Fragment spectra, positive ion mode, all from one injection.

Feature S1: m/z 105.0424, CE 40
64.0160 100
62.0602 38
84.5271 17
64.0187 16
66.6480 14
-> Ion formula probably C4H6N2Na+. Observed at 240 s.
Annotated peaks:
- 64.0187 C4H2N+ (loss of H4NNa)
- 64.0160 C2H3NNa+ (loss of C2H3N)

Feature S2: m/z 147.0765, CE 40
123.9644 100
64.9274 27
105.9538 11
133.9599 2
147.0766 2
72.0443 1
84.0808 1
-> Ion formula C5H11N2O3+; adduct and structure open. Much of the strong signal is not assigned to this ion. The spectrum may be mixed. Observed at 262 s.

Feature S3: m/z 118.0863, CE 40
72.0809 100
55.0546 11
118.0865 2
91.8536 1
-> Ion formula C5H12NO2+; adduct and structure open. Class: Carboxylic acids and derivatives. Observed at 223 s.
Annotated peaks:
- 118.0865 precursor
- 72.0809 C4H10N+ (loss of CH2O2)
- 55.0546 C4H7+ (loss of CH5NO2)

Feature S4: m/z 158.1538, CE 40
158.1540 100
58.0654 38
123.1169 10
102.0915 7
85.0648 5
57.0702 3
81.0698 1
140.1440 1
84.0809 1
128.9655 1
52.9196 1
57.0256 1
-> Likely 2,2,6,6-Tetramethyl-4-piperidinol, CC1(C)CC(O)CC(C)(C)N1 (C9H19NO, [M+H]+). Observed at 414 s.
Annotated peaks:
- 158.1540 precursor
- 123.1169 C9H15+ (loss of H2O + NH3)
- 102.0915 C5H12NO+ (loss of C4H8)
- 85.0648 C5H9O+ (loss of C4H11N)
- 58.0654 C3H8N+ (loss of C6H12O)
- 57.0702 C4H9+ (loss of C5H11NO)
Ranked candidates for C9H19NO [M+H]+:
- 2,2,6,6-Tetramethyl-4-piperidinol, CC1(C)CC(O)CC(C)(C)N1 0.77
- none of these 0.23

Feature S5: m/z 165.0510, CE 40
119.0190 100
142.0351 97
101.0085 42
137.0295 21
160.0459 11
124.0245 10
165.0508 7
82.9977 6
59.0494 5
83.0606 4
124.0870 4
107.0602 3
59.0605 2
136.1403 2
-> Probably not a sample metabolite as such: magnesium adduct ion, MgC6H9N2O2+. Observed at 242 s.

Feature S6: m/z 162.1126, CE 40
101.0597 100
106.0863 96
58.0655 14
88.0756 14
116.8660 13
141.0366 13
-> Ion formula probably C7H16NO3+. The spectrum may be mixed. Observed at 409 s.
Annotated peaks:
- 106.0863 C4H12NO2+ (loss of C3H4O)
- 101.0597 C5H9O2+ (loss of C2H7NO)
- 88.0756 C4H10NO+ (loss of C3H6O2)
- 58.0655 C3H8N+ (loss of C4H8O3)

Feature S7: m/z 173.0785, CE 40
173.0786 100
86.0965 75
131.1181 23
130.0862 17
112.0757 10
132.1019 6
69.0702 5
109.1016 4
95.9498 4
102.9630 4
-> Unassigned. Observed at 297 s.

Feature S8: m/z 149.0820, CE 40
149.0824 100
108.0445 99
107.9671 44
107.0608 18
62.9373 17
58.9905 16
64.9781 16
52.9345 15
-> Small ions: 108.0445 C6H6NO+, 107.0608 C6H7N2+. The spectrum may be mixed. Observed at 269 s.

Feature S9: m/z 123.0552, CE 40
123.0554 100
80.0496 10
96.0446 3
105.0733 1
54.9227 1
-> [M+H]+ of C6H6N2O; a weak lead is Nicotinamide, NC(=O)c1cccnc1 or something close to it. Class: Pyridines and derivatives. Observed at 405 s.
Annotated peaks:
- 123.0554 precursor
- 96.0446 C5H6NO+ (loss of HCN)
- 80.0496 C5H6N+ (loss of HNCO)
Ranked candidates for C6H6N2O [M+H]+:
- Nicotinamide, NC(=O)c1cccnc1 0.45
- Isonicotinamide, NC(=O)c1ccncc1 0.03
- none of these 0.52

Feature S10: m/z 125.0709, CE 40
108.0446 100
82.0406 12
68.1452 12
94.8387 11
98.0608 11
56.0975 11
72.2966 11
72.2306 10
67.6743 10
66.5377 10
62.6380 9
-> C6H9N2O+; most likely C6H8N2O as [M+H]+. No structure assigned. The spectrum may be mixed. Observed at 398 s.
Annotated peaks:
- 108.0446 C6H6NO+ (loss of NH3)
- 98.0608 C5H8NO+ (loss of HCN)

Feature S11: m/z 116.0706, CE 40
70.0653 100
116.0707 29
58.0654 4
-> Likely Proline, O=C(O)C1CCCN1 or a close isomer (C5H9NO2, [M+H]+). Class: Carboxylic acids and derivatives. Observed at 309 s.
Annotated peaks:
- 116.0707 precursor
- 70.0653 C4H8N+ (loss of CH2O2)
- 58.0654 C3H8N+ (loss of C2H2O2)
Ranked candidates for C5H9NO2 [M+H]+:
- Proline, O=C(O)C1CCCN1 0.49
- none of these 0.51

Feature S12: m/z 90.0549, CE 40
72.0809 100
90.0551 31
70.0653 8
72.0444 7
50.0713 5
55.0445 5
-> Ion formula C3H8NO2+; adduct and structure open. Much of the strong signal is not assigned to this ion. Observed at 390 s.

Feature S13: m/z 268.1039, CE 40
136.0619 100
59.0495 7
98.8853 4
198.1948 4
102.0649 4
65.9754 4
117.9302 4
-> C10H14N5O4+; most likely C10H13N5O4 as [M+H]+. No structure assigned. Observed at 378 s.
Annotated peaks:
- 136.0619 C5H6N5+ (loss of C5H8O4)
- 59.0495 C3H7O+
Ranked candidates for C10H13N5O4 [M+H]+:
- Adenosine, Nc1ncnc2c1ncn2C1OC(CO)C(O)C1O 0.30
- 2-(hydroxymethyl)-5-(2-imino-1H-purin-9-yl)oxolane-3,4-diol, N=c1nc2c(c[nH]1)ncn2C1OC(CO)C(O)C1O 0.07
- 2-(6-aminopurin-9-yl)oxane-3,4,5-triol, Nc1ncnc2c1ncn2C1OCC(O)C(O)C1O 0.03
- none of these 0.60

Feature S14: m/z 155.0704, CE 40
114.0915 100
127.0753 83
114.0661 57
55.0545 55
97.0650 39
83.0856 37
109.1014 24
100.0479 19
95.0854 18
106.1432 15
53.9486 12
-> Ion formula C8H11O3+; adduct and structure open. Observed at 228 s.
Annotated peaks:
- 127.0753 C7H11O2+ (loss of CO)
- 97.0650 C6H9O+ (loss of C2H2O2)
- 83.0856 C6H11+ (loss of C2O3)
- 55.0545 C4H7+ (loss of C4H4O3)

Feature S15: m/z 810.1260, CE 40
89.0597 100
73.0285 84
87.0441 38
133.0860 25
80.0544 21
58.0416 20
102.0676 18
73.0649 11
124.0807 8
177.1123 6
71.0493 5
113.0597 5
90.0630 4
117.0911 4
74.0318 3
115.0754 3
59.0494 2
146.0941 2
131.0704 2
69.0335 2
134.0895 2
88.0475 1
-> Small ions: 133.0860 C6H13O3+, 113.0597 C6H9O2+, 89.0597 C4H9O2+, 87.0441 C4H7O2+, 73.0649 C4H9O+, 73.0285 C3H5O2+, 71.0493 C4H7O+. Often a marker: 133.0860 (polyethylene glycol unit), 89.0597 (polyethylene glycol unit); isomers are possible. The spectrum may be mixed. Observed at 376 s.

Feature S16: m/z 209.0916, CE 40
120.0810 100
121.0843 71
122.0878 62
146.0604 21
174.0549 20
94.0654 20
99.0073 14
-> Likely Kynurenine, Nc1ccccc1C(=O)CC(N)C(=O)O (C10H12N2O3, [M+H]+). Class: Organooxygen compounds. Observed at 449 s.
Annotated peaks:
- 174.0549 C10H8NO2+ (loss of H2O + NH3)
- 146.0604 C9H8NO+ (loss of CH5NO2)
- 120.0810 C8H10N+ (loss of C2H3NO3)
- 99.0073 C4H3O3+ (loss of C6H10N2)
- 94.0654 C6H8N+ (loss of C4H5NO3)
Ranked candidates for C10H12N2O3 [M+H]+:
- Kynurenine, Nc1ccccc1C(=O)CC(N)C(=O)O 0.83
- none of these 0.17

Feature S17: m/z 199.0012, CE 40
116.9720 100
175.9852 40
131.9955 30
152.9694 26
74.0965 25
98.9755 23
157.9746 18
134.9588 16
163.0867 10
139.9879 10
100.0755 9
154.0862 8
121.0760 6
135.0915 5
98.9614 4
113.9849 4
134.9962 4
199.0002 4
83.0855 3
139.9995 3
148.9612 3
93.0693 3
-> Likely inorganic or metal-containing ion. Observed at 374 s.

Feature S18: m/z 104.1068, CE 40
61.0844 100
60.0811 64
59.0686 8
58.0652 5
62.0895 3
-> Ion formula C5H14NO+; adduct and structure open. Much of the strong signal is not assigned to this ion. Observed at 451 s.

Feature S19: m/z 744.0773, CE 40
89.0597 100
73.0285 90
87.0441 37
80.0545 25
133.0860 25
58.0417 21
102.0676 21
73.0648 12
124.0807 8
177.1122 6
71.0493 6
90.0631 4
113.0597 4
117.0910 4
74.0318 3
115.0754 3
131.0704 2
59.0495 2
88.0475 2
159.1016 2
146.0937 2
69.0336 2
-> Small ions: 133.0860 C6H13O3+, 89.0597 C4H9O2+, 87.0441 C4H7O2+, 73.0648 C4H9O+, 73.0285 C3H5O2+, 71.0493 C4H7O+. Often a marker: 133.0860 (polyethylene glycol unit), 89.0597 (polyethylene glycol unit); isomers are possible. Ranked ion formulas (unconfirmed): C29H31BrNO17+, score 0.19. The spectrum may be mixed. Observed at 397 s.

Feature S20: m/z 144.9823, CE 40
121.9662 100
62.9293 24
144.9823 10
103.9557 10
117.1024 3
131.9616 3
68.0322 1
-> Likely inorganic or metal-containing ion. Observed at 364 s.

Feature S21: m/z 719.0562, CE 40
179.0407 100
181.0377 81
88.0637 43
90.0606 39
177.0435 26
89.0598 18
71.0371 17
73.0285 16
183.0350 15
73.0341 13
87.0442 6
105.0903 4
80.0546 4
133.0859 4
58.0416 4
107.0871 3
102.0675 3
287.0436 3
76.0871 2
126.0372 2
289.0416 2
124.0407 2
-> Small ions: 89.0598 C4H9O2+, 87.0442 C4H7O2+, 73.0285 C3H5O2+. Often a marker: 89.0598 (polyethylene glycol unit); isomers are possible. Observed at 426 s.

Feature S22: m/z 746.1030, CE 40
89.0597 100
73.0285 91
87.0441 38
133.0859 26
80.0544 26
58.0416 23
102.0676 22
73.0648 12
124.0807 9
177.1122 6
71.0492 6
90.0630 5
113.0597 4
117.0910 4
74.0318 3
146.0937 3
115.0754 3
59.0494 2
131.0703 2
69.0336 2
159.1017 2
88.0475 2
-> Small ions: 133.0859 C6H13O3+, 89.0597 C4H9O2+, 87.0441 C4H7O2+, 73.0648 C4H9O+, 73.0285 C3H5O2+, 71.0492 C4H7O+. Often a marker: 133.0859 (polyethylene glycol unit), 89.0597 (polyethylene glycol unit); isomers are possible. The spectrum may be mixed. Observed at 385 s.

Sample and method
Organism or sample type: Mus musculus
Acquired on: Thermo Q Exactive Plus Orbitrap
Genotype: ApoE knockout
Material: bone marrow-derived macrophages
Treatment: untreated
Sample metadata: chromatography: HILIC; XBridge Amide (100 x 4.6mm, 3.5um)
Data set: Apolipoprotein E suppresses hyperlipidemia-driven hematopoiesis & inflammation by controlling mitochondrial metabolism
